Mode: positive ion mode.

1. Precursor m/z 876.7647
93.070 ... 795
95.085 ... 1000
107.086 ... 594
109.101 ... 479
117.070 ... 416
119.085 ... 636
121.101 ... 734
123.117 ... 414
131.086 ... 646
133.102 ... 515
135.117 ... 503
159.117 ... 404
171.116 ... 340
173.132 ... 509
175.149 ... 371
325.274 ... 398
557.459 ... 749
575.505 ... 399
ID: Best ion formula, uncertain: C54H102NO7+. The spectrum may be mixed. RT = 19.7 min CE 30.
Assigned peaks: 93.070 C7H9+; 95.085 C7H11+; 107.086 C8H11+; 109.101 C8H13+; 117.070 C9H9+; 119.085 C9H11+; 121.101 C9H13+; 123.117 C9H15+; 131.086 C10H11+; 133.102 C10H13+; 135.117 C10H15+; 159.117 C12H15+; 171.116 C13H15+; 173.132 C13H17+

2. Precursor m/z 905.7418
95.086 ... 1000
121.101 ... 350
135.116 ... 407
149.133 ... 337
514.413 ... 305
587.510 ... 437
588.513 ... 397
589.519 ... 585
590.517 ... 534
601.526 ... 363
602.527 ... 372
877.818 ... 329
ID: Best ion formula, uncertain: C58H98NO6+. The selected precursor is its M+1 isotope peak. Estimated probability 0.82. The spectrum may be mixed. RT = 19.7 min CE 30.

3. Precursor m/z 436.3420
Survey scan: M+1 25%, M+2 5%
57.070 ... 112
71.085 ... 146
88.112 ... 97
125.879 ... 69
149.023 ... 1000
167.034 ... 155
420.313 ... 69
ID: C26H46NO4+; most likely C26H42O4 as [M+NH4]+. No structure assigned. Class: Benzene and substituted derivatives. Estimated probability 0.92. RT = 19.7 min CE 30.
Structure candidates for C26H42O4 [M+NH4]+, most likely first: Dinonyl phthalate, CCCCCCCCCOC(=O)c1ccccc1C(=O)OCCCCCCCCC, p=11%; Octyl decyl phthalate, CCCCCCCCCCOC(=O)c1ccccc1C(=O)OCCCCCCCC, p=5%; 1-O-heptyl 2-O-undecyl benzene-1,2-dicarboxylate, CCCCCCCCCCCOC(=O)c1ccccc1C(=O)OCCCCCCC, p=4%; bis(2-ethylheptyl) benzene-1,2-dicarboxylate, CCCCCC(CC)COC(=O)c1ccccc1C(=O)OCC(CC)CCCCC, p=3%; other, p=77%
Assigned peaks: 57.070 C4H9+; 71.085 C5H11+; 149.023 C8H5O3+; 167.034 C8H7O4+

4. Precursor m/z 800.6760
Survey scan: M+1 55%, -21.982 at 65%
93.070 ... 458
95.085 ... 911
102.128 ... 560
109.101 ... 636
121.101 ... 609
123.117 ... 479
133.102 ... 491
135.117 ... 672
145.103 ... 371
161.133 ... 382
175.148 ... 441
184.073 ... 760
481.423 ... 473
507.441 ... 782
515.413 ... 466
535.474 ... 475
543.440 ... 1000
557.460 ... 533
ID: Fragments with one fitting formula: 123.117 C9H15+, 121.101 C9H13+, 109.101 C8H13+, 102.128 C6H16N+, 95.085 C7H11+, 93.070 C7H9+. No formula scored well. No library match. RT = 19.7 min CE 30.

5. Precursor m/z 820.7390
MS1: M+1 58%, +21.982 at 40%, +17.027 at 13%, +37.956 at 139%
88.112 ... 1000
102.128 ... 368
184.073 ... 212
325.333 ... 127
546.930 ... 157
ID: Best ion formula, uncertain: C51H98NO6+. Class: Glycerolipids. Estimated probability 0.75. RT = 19.7 min CE 30.
Assigned peaks: 184.073 C9H12O4+•

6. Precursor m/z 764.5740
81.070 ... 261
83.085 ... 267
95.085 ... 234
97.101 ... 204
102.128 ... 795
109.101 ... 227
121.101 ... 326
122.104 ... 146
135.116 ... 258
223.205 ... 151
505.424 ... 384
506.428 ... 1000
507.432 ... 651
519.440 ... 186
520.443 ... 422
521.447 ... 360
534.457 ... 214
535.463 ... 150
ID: Fragments with one fitting formula: 135.116 C10H15+, 121.101 C9H13+, 109.101 C8H13+, 102.128 C6H16N+, 97.101 C7H13+, 95.085 C7H11+, 83.085 C6H11+, 81.070 C6H9+. No formula scored well. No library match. The spectrum may be mixed. RT = 19.7 min CE 30.

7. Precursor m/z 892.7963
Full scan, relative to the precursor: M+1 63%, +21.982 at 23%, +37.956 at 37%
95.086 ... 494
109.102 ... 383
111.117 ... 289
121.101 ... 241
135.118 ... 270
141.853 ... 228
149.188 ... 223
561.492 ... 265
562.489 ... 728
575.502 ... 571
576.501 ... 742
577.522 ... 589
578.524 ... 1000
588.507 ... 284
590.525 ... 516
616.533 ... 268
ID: Composition C55H106NO7+; not identified further. This scan alone may not settle the call. RT = 19.7 min CE 30.

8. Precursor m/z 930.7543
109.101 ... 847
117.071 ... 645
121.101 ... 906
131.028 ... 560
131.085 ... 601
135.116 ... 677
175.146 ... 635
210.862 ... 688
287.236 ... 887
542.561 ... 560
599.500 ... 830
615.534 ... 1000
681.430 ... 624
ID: Best ion formula, uncertain: C60H100NO6+. The spectrum may be mixed. RT = 19.7 min CE 30.
Assigned peaks: 109.101 C8H13+; 121.101 C9H13+; 131.085 C10H11+; 135.116 C10H15+; 287.236 C20H31O+; 615.534 C40H71O4+

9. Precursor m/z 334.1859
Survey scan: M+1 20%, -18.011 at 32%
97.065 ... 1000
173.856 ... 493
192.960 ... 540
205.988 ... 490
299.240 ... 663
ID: Best ion formula, uncertain: C15H28NO7+. This scan alone may not settle the call. Some main peaks are unassigned, so the spectrum may be mixed. RT = 19.7 min CE 30.

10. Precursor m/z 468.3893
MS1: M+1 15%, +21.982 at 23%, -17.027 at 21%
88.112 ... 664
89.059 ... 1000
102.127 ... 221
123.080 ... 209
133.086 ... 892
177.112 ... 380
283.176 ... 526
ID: Best ion formula, uncertain: C24H54NO7+. Class: Organooxygen compounds. Estimated probability 0.77. RT = 19.7 min CE 30.
Assigned peaks: 123.080 C8H11O+

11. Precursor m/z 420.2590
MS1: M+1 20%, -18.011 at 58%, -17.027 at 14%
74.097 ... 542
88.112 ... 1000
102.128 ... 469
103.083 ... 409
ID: Best ion formula, uncertain: C20H38NO8+. Estimated probability 0.68. RT = 19.7 min CE 30.
Assigned peaks: 74.097 C4H12N+; 88.112 C5H14N+; 102.128 C6H16N+

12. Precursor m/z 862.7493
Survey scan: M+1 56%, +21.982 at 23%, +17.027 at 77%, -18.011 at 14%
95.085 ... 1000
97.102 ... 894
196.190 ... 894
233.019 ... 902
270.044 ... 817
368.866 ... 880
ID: Best ion formula, uncertain: C53H100NO7+. This scan alone may not settle the call. RT = 19.7 min CE 30.

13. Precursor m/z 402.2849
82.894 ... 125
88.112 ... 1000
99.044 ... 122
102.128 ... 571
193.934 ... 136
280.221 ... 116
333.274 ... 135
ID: Best ion formula, uncertain: C21H40NO6+. Estimated probability 0.66. The spectrum may be mixed. RT = 19.7 min CE 30.
Assigned peaks: 88.112 C5H14N+; 99.044 C5H7O2+; 102.128 C6H16N+

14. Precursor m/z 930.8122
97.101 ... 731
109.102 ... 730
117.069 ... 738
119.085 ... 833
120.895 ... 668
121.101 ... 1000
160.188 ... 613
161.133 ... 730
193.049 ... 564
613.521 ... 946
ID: Best ion formula, uncertain: C58H108NO7+. Estimated probability 0.52. The spectrum may be mixed. RT = 19.8 min CE 30.
Structure candidates for C58H104O7 [M+NH4]+, most likely first: CCCCCCCCCCCCCCCCCCCCCCCC(=O)OCC1OC(OC2CCC3(C)C(=CCC4C3CCC3(C)C(C(C)CCC(C)C(C)C)CCC43)C2)C(O)C(O)C1O, p=9%; CCCCCCCCCCCCCCCCCCCCCCC(=O)OCC1OC(OC2CCC3(C)C(=CCC4C3CCC3(C)C(C(C)CCC(CC)C(C)C)CCC43)C2)C(O)C(O)C1O, p=4%; other, p=87%
Assigned peaks: 97.101 C7H13+; 109.102 C8H13+; 117.069 C9H9+; 119.085 C9H11+; 121.101 C9H13+; 161.133 C12H17+; 193.049 C10H9O4+

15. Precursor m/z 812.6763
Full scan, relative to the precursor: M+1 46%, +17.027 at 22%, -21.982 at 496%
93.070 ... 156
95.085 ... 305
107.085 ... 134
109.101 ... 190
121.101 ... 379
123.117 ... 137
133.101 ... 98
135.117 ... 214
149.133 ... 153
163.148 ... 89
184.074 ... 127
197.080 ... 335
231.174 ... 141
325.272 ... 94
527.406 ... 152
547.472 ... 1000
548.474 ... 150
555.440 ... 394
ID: Best ion formula, uncertain: C51H90NO6+. RT = 19.8 min CE 30.
Assigned peaks: 93.070 C7H9+; 95.085 C7H11+; 107.085 C8H11+; 109.101 C8H13+; 121.101 C9H13+; 123.117 C9H15+; 133.101 C10H13+; 135.117 C10H15+; 149.133 C11H17+; 163.148 C12H19+; 197.080 C10H13O4+; 231.174 C16H23O+; 325.272 C20H37O3+; 547.472 C35H63O4+; 555.440 C36H59O4+

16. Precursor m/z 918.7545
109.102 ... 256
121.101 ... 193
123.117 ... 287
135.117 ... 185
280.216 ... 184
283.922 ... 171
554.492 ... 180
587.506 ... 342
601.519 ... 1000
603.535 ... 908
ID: Best ion formula, uncertain: C59H100NO6+. Estimated probability 0.79. The spectrum may be mixed. RT = 19.8 min CE 30.
Assigned peaks: 109.102 C8H13+; 121.101 C9H13+; 123.117 C9H15+; 135.117 C10H15+; 554.492 C37H64NO2+; 587.506 C41H65NO+•; 601.519 C39H69O4+; 603.535 C39H71O4+

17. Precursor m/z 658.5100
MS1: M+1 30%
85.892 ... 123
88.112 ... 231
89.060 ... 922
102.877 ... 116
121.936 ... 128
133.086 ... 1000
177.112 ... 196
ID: Best ion formula, uncertain: C33H72NO11+. Estimated probability 0.63. RT = 19.8 min CE 30.
Assigned peaks: 89.060 C4H9O2+; 133.086 C6H13O3+; 177.112 C8H17O4+

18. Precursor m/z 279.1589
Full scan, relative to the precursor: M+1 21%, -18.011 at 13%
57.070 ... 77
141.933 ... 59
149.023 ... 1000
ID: C16H23O4+; most likely C16H22O4 as [M+H]+. No structure assigned. Estimated probability 0.73. RT = 19.8 min CE 30.
Structure candidates for C16H22O4 [M+H]+, most likely first: Dibutyl phthalate, CCCCOC(=O)c1ccccc1C(=O)OCCCC, p=32%; Diisobutyl phthalate, CC(C)COC(=O)c1ccccc1C(=O)OCC(C)C, p=10%; Octyl hydrogen phthalate, CCCCCCCCOC(=O)c1ccccc1C(=O)O, p=8%; other, p=50%
Assigned peaks: 57.070 C4H9+; 149.023 C8H5O3+

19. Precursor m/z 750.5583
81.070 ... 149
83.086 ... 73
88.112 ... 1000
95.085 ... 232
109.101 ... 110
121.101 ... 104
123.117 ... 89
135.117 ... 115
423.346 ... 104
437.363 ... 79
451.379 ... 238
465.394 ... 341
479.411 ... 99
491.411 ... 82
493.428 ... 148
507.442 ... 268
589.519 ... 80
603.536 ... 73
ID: Fragments with one fitting formula: 135.117 C10H15+, 123.117 C9H15+, 121.101 C9H13+, 109.101 C8H13+, 95.085 C7H11+, 88.112 C5H14N+, 81.070 C6H9+. Candidate ion formulas, none certain: C47H77NO4P+ (score 0.17, explains 96%). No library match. The spectrum may be mixed. RT = 19.8 min CE 30.

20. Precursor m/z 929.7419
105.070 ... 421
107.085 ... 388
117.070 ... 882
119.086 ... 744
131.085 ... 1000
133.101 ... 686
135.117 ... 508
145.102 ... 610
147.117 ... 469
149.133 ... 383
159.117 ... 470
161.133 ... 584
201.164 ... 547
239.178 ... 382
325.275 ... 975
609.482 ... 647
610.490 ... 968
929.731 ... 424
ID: Best ion formula, uncertain: C60H98NO6+. RT = 19.8 min CE 30.

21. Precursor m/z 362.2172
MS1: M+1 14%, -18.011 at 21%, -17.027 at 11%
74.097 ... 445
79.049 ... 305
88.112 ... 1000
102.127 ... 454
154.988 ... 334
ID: Best ion formula, uncertain: C17H32NO7+. This scan alone may not settle the call. Estimated probability 0.74. RT = 19.8 min CE 30.
Assigned peaks: 74.097 C4H12N+; 88.112 C5H14N+; 102.127 C6H16N+

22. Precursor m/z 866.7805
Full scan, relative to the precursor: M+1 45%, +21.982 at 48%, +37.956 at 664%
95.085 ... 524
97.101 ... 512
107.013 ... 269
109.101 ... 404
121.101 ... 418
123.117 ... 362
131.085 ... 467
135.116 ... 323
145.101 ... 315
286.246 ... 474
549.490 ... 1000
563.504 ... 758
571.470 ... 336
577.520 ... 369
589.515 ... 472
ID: Best ion formula, uncertain: C53H104NO7+. This spectrum alone may not be enough to confirm it. Estimated probability 0.80. RT = 19.8 min CE 30.
Assigned peaks: 95.085 C7H11+; 97.101 C7H13+; 109.101 C8H13+; 121.101 C9H13+; 123.117 C9H15+; 131.085 C10H11+; 135.116 C10H15+; 145.101 C11H13+

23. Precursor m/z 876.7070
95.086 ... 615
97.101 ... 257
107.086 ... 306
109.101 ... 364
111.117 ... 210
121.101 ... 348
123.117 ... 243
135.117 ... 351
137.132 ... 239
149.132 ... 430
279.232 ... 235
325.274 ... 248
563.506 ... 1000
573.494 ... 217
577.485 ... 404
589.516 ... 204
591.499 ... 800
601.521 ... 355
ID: Best ion formula, uncertain: C56H94NO6+. Estimated probability 0.76. The spectrum may be mixed. RT = 19.8 min CE 30.
Assigned peaks: 95.086 C7H11+; 97.101 C7H13+; 107.086 C8H11+; 109.101 C8H13+; 111.117 C8H15+; 121.101 C9H13+; 123.117 C9H15+; 135.117 C10H15+; 137.132 C10H17+; 149.132 C11H17+; 279.232 C18H31O2+; 325.274 C20H37O3+; 563.506 C39H65NO+•; 577.485 C39H63NO2+•; 591.499 C40H65NO2+•; 601.521 C42H67NO+•

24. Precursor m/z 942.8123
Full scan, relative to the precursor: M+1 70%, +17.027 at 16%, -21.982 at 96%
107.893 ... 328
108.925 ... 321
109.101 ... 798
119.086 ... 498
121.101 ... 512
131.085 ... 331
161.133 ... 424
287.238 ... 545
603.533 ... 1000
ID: Best ion formula, uncertain: C59H108NO7+. RT = 19.8 min CE 30.
Assigned peaks: 109.101 C8H13+; 119.086 C9H11+; 121.101 C9H13+; 131.085 C10H11+; 161.133 C12H17+; 603.533 C39H71O4+

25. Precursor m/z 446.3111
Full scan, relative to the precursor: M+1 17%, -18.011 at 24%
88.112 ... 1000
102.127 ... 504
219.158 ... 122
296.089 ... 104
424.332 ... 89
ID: Fragments with one fitting formula: 102.127 C6H16N+, 88.112 C5H14N+. Candidate ion formulas, none certain: C23H44NO7+ (score 0.47, explains 64%). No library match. RT = 19.8 min CE 30.

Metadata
Acquired on: Thermo Orbitrap ID-X Tribrid
This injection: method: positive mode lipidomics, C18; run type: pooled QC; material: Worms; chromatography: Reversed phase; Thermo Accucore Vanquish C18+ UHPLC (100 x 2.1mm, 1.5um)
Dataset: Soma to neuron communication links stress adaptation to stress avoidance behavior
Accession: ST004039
